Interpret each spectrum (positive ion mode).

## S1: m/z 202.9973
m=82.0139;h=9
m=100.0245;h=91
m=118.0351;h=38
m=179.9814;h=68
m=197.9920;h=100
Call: Likely magnesium adduct ion: MgC4H7N2O4S+. Confidence 0.50. RT 0.7 min.

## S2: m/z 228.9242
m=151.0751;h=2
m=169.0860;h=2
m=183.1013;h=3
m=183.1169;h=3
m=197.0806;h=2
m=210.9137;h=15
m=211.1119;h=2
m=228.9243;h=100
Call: Reads as inorganic or metal-containing ion. This scan alone may not settle the call. Confidence 0.78. RT 0.8 min.

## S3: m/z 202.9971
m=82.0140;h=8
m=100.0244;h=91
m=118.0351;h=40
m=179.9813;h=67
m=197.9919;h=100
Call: Likely magnesium adduct ion: MgC4H7N2O4S+. Confidence 0.50. RT 0.8 min.

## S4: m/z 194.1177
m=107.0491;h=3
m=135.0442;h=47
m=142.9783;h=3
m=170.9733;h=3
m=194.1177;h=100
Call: Fragments with one fitting formula: 107.0491 C7H7O+. No formula scored well. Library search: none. RT 1.0 min.

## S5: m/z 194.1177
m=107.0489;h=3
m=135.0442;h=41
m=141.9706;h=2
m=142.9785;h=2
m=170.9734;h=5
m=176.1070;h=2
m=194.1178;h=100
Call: Fragments with one fitting formula: 107.0489 C7H7O+. No formula scored well. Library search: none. RT 1.1 min.

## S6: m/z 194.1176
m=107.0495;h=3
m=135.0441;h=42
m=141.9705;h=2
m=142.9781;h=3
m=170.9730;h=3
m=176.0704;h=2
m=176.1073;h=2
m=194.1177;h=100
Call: Fragments with one fitting formula: 107.0495 C7H7O+. No formula scored well. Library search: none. RT 1.2 min.

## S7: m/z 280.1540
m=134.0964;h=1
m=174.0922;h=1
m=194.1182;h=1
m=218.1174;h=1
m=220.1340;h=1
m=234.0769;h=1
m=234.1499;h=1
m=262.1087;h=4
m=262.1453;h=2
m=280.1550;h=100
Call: Fragments with one fitting formula: 134.0964 C9H12N+. No formula scored well. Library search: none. RT 1.5 min.

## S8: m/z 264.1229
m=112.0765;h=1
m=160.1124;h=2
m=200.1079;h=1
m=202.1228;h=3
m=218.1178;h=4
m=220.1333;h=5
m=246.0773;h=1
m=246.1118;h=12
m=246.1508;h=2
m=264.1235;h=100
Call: Fragments with one fitting formula: 160.1124 C11H14N+, 112.0765 C6H10NO+. No formula scored well. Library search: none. RT 1.6 min.

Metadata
Source given for the study: environmental samples
Acquired on: Q Exactive
Extract: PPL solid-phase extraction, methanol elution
Material: seawater dissolved organic matter
Method: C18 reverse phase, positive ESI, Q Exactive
Latitude and longitude as deposited: 34.85 N, 121.45 W
Data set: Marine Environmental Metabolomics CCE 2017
